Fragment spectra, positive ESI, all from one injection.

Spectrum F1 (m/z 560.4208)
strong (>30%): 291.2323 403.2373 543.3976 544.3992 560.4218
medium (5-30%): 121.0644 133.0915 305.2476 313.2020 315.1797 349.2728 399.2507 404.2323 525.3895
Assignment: C30H58NO8+; most likely C30H54O8 as [M+NH4]+. No structure assigned. Confidence 0.89. Eluted at 1612 s.
Fragment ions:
- m/z 121.0644 C8H9O+
- m/z 291.2323 C19H31O2+
- m/z 305.2476 C20H33O2+
- m/z 313.2020 C17H29O5+
- m/z 315.1797 C16H27O6+
- m/z 403.2373 C20H35O8+ loss of C10H23N
- m/z 404.2323 C19H34NO8+ loss of C11H24
- m/z 560.4218 precursor

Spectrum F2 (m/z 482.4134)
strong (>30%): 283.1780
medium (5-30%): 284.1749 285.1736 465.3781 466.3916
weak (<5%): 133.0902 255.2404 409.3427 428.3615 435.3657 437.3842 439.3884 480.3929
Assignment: Candidate ion formulas, none certain: C31H52N3O+ (score 0.23, explains 67%). Eluted at 1702 s.

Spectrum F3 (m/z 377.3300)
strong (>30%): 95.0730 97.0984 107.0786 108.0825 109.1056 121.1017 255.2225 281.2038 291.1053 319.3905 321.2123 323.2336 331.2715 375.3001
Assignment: Small ions: 108.0825 C7H10N+. Eluted at 1723 s.

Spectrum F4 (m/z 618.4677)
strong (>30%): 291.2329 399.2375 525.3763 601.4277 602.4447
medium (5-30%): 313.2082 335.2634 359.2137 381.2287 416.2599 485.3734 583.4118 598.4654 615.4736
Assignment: Best ion formula, uncertain: C33H64NO9+. A better scan would help confirm this. Confidence 0.79. Eluted at 1668 s.
Fragment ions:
- m/z 291.2329 C19H31O2+
- m/z 416.2599 C21H38NO7+
- m/z 525.3763 C30H53O7+ loss of C3H11NO2
- m/z 601.4277 C33H61O9+ loss of NH3

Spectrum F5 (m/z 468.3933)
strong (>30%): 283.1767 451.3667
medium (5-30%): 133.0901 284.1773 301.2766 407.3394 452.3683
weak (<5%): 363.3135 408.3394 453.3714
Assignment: [M+NH4]+ of C24H50O7; a weak lead is Hexaethylene glycol monododecyl ether, CCCCCCCCCCCCOCCOCCOCCOCCOCCOCCO or something close to it. Confidence 0.68. Eluted at 1639 s.
Fragment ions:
- m/z 283.1767 C12H27O7+ loss of C12H27N
- m/z 407.3394 C22H47O6+ loss of C2H7NO
- m/z 451.3667 C24H51O7+ loss of NH3
Chance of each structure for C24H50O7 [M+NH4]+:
- Hexaethylene glycol monododecyl ether, CCCCCCCCCCCCOCCOCCOCCOCCOCCOCCO: 0.68
- other: 0.32

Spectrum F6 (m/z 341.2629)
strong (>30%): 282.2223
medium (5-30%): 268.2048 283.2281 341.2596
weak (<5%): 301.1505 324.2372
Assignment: Candidate ion formulas, none certain: C22H33N2O+ (score 0.44, explains 64%); C19H37N2OS+ (score 0.21, explains 53%). Eluted at 1599 s.

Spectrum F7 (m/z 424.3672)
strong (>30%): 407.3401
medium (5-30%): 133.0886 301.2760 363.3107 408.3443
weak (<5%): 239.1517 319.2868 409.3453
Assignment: [M+NH4]+ of C22H46O6; a weak lead is Laureth-5, CCCCCCCCCCCCOCCOCCOCCOCCOCCO or something close to it. Likely class: Organooxygen compounds. Confidence 0.67. Eluted at 1645 s.
Fragment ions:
- m/z 363.3107 C20H43O5+ loss of C2H7NO
- m/z 407.3401 C22H47O6+ loss of NH3
Chance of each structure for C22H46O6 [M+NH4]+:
- Laureth-5, CCCCCCCCCCCCOCCOCCOCCOCCOCCO: 0.67
- CC(C)CCCCCCCCCOCCOCCOCCOCCOCCO: 0.04
- CCCCCC(C)CCCCCOCCOCCOCCOCCOCCO: 0.03
- CCCCCCC(C)CCCCOCCOCCOCCOCCOCCO: 0.03
- other: 0.23

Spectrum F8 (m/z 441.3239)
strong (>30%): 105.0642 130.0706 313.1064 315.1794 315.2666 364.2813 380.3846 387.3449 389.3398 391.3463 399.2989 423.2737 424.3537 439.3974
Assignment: Best ion formula, uncertain: C25H45O6+. Another ion of the same compound would help confirm this. Some main peaks are unassigned, so the spectrum may be mixed. Eluted at 1556 s.

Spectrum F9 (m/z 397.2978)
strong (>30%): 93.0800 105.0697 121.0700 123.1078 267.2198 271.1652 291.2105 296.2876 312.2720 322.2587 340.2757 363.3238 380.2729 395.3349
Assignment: Best ion formula, uncertain: C23H41O5+. Another ion of the same compound would help confirm this. Some main peaks are unassigned, so the spectrum may be mixed. Eluted at 1561 s.

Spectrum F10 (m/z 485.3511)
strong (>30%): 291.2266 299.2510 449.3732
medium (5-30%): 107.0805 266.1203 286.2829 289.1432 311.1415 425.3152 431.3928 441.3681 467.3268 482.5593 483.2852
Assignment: Ion formula C27H49O7+; adduct and structure open. Another ion of the same compound would help confirm this. Some main peaks are unassigned, so the spectrum may be mixed. Eluted at 1553 s.

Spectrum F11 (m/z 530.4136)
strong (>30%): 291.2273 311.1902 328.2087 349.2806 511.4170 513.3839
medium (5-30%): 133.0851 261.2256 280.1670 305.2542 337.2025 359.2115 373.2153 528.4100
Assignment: Best ion formula, uncertain: C29H56NO7+. A better scan would help confirm this. Some main peaks are unassigned, so the spectrum may be mixed. Eluted at 1682 s.

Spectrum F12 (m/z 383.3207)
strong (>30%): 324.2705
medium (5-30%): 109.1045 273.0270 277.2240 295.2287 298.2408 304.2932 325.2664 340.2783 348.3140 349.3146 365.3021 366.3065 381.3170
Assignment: No confident match or formula. Eluted at 1673 s.

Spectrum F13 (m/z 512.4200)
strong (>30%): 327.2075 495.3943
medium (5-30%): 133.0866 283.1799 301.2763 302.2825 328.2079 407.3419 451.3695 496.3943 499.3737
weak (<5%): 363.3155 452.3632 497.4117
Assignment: [M+NH4]+ of C26H54O8; a weak lead is Dodecylheptaglycol, CCCCCCCCCCCCOCCOCCOCCOCCOCCOCCOCCO or something close to it. Confidence 0.58. Eluted at 1630 s.
Fragment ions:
- m/z 133.0866 C6H13O3+
- m/z 495.3943 C26H55O8+ loss of NH3
Chance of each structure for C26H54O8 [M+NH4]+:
- Dodecylheptaglycol, CCCCCCCCCCCCOCCOCCOCCOCCOCCOCCOCCO: 0.58
- other: 0.42

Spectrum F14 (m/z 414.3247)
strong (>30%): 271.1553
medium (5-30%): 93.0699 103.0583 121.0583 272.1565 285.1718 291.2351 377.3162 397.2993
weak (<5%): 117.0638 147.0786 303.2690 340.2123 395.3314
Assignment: C23H44NO5+; most likely C23H40O5 as [M+NH4]+. No structure assigned. A better scan would help confirm this. Confidence 0.78. Eluted at 1548 s.
Fragment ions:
- m/z 93.0699 C7H9+
- m/z 271.1553 C14H23O5+ loss of C9H21N
- m/z 285.1718 C15H25O5+ loss of C8H19N
- m/z 397.2993 C23H41O5+ loss of NH3
Chance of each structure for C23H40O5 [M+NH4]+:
- CCCCCCC(C)(C)c1ccc(OCCOCCOCCOCCO)cc1: 0.30
- other: 0.70

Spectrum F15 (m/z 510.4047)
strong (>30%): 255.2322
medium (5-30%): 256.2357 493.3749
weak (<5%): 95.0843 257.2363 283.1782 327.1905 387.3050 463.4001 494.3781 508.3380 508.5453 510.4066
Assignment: [M+NH4]+ of C26H52O8; a weak lead is CCCCCCCCCCCCCC(=O)OCCOCCOCCOCCOCCOCCO or something close to it. Confidence 0.58. Eluted at 1718 s.
Fragment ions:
- m/z 255.2322 C16H31O2+
- m/z 283.1782 C12H27O7+
- m/z 493.3749 C26H53O8+ loss of NH3
- m/z 510.4066 precursor
Chance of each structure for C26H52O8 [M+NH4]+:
- CCCCCCCCCCCCCC(=O)OCCOCCOCCOCCOCCOCCO: 0.58
- other: 0.42

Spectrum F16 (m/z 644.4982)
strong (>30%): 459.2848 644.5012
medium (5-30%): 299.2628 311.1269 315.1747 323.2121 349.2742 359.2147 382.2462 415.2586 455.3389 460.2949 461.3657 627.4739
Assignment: Mass differences fit NH3 to 627.4739. Candidate ion formulas, none certain: C38H66N3O5+ (score 0.13, explains 81%). Eluted at 1577 s.

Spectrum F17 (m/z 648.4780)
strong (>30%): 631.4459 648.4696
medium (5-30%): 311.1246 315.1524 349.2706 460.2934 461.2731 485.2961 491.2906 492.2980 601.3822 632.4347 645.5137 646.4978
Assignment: Best ion formula, uncertain: C34H66NO10+. A better scan would help confirm this. Confidence 0.69. Eluted at 1583 s.
Fragment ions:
- m/z 311.1246 C19H19O4+
- m/z 349.2706 C22H37O3+
- m/z 460.2934 C23H42NO8+ loss of C11H24O2
- m/z 461.2731 C23H41O9+ loss of C11H25NO
- m/z 491.2906 C24H43O10+ loss of C10H23N
- m/z 631.4459 C34H63O10+ loss of NH3
- m/z 632.4347 C33H62NO10+ loss of CH4
- m/z 648.4696 precursor

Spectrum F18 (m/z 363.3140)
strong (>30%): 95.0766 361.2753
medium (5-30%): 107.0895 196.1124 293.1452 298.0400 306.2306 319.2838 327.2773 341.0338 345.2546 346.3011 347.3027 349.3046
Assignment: Best ion formula, uncertain: C20H43O5+. Another ion of the same compound would help confirm this. Some main peaks are unassigned, so the spectrum may be mixed. Eluted at 1647 s.

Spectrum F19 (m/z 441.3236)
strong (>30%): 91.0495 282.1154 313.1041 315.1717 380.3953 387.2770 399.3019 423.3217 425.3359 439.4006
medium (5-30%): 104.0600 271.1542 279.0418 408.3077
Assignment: Best ion formula, uncertain: C25H45O6+. Another ion of the same compound would help confirm this. Some main peaks are unassigned, so the spectrum may be mixed. Eluted at 1558 s.

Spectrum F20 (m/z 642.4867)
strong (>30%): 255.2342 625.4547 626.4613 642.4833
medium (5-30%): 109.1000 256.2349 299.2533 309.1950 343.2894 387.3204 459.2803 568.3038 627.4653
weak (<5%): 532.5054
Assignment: [M+NH4]+ of C32H64O11; a weak lead is CCCCCCCCCCCCCC(=O)OCCOCCOCCOCCOCCOCCOCCOCCOCCO or something close to it. A better scan would help confirm this. Confidence 0.58. Eluted at 1701 s.
Fragment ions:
- m/z 109.1000 C8H13+
- m/z 255.2342 C16H31O2+
- m/z 459.2803 C20H43O11+ loss of C12H25N
- m/z 625.4547 C32H65O11+ loss of NH3
- m/z 642.4833 precursor
Chance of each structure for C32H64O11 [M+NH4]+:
- CCCCCCCCCCCCCC(=O)OCCOCCOCCOCCOCCOCCOCCOCCOCCO: 0.58
- other: 0.42

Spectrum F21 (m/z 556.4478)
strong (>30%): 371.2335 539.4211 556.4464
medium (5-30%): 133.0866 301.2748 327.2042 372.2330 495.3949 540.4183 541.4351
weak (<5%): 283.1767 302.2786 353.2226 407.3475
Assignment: [M+NH4]+ of C28H58O9; a weak lead is Octaethylene glycol monododecyl ether, CCCCCCCCCCCCOCCOCCOCCOCCOCCOCCOCCOCCO or something close to it. Confidence 0.67. Eluted at 1624 s.
Fragment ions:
- m/z 133.0866 C6H13O3+
- m/z 301.2748 C18H37O3+
- m/z 327.2042 C14H31O8+
- m/z 495.3949 C26H55O8+ loss of C2H7NO
- m/z 539.4211 C28H59O9+ loss of NH3
- m/z 556.4464 precursor
Chance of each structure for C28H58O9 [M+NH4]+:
- Octaethylene glycol monododecyl ether, CCCCCCCCCCCCOCCOCCOCCOCCOCCOCCOCCOCCO: 0.67
- other: 0.33

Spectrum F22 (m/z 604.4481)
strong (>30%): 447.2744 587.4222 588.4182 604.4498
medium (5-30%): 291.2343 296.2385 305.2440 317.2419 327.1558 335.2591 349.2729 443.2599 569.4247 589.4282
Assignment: Best ion formula, uncertain: C32H62NO9+. A better scan would help confirm this. Confidence 0.87. Eluted at 1603 s.
Fragment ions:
- m/z 291.2343 C19H31O2+
- m/z 296.2385 C21H30N+
- m/z 327.1558 C20H23O4+
- m/z 587.4222 C32H59O9+ loss of NH3
- m/z 588.4182 C31H58NO9+ loss of CH4
- m/z 604.4498 precursor

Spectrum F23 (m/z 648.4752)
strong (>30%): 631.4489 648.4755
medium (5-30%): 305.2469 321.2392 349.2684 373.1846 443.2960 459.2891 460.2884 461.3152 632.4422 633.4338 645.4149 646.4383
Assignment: Best ion formula, uncertain: C34H66NO10+. A better scan would help confirm this. Confidence 0.84. Eluted at 1586 s.
Fragment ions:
- m/z 305.2469 C20H33O2+
- m/z 321.2392 C20H33O3+
- m/z 443.2960 C24H43O7+
- m/z 460.2884 C23H42NO8+ loss of C11H24O2
- m/z 461.3152 C24H45O8+ loss of C10H21NO2
- m/z 631.4489 C34H63O10+ loss of NH3
- m/z 632.4422 C33H62NO10+ loss of CH4
- m/z 648.4755 precursor

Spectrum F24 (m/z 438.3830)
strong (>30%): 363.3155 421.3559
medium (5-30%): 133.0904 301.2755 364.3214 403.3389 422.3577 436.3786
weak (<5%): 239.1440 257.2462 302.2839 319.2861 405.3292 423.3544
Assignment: Mass differences fit NH3 to 421.3559. Eluted at 1716 s.

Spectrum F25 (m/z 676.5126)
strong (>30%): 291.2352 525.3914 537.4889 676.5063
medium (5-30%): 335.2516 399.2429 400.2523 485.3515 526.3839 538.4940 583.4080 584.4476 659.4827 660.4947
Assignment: Mass differences fit NH3 to 659.4827. Candidate ion formulas, none certain: C35H70N3O9+ (score 0.27, explains 93%). Eluted at 1720 s.

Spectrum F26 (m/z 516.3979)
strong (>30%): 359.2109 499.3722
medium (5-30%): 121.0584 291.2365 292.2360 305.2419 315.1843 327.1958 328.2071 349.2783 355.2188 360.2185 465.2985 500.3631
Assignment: Best ion formula, uncertain: C28H54NO7+. A better scan would help confirm this. Eluted at 1606 s.

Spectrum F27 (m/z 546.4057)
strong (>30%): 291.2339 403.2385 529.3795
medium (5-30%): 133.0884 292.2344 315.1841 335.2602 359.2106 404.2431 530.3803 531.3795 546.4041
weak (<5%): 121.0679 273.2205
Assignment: C29H56NO8+; most likely C29H52O8 as [M+NH4]+. No structure assigned. Confidence 0.89. Eluted at 1546 s.
Fragment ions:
- m/z 273.2205 C19H29O+
- m/z 291.2339 C19H31O2+
- m/z 315.1841 C16H27O6+
- m/z 359.2106 C18H31O7+ loss of C11H25NO
- m/z 529.3795 C29H53O8+ loss of NH3
- m/z 546.4041 precursor
Chance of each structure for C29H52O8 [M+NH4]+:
- CCCCCCC(C)(C)c1ccc(OCCOCCOCCOCCOCCOCCOCCO)cc1: 0.08
- CCCCCCCCCc1ccc(OCCOCCOCCOCCOCCOCCOCCO)cc1: 0.05
- other: 0.87

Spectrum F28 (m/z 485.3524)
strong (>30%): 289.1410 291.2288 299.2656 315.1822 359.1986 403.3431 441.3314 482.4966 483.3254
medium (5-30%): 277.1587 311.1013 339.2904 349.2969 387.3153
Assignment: Best ion formula, uncertain: C27H49O7+. Another ion of the same compound would help confirm this. Some main peaks are unassigned, so the spectrum may be mixed. Eluted at 1556 s.

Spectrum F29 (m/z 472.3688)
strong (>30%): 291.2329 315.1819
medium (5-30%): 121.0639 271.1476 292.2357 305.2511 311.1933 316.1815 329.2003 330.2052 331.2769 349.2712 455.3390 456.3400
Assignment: C26H50NO6+; most likely C26H46O6 as [M+NH4]+. No structure assigned. A better scan would help confirm this. Confidence 0.71. Eluted at 1625 s.
Fragment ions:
- m/z 121.0639 C8H9O+
- m/z 315.1819 C16H27O6+ loss of C10H23N
- m/z 455.3390 C26H47O6+ loss of NH3

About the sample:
Source: Micromonospora craterilacus
Mass spectrometer: micrOTOF-Q II
Preparation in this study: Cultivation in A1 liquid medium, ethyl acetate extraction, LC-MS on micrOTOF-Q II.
This injection: extract: ethyl acetate; material: culture extract; medium: A1 liquid medium
Data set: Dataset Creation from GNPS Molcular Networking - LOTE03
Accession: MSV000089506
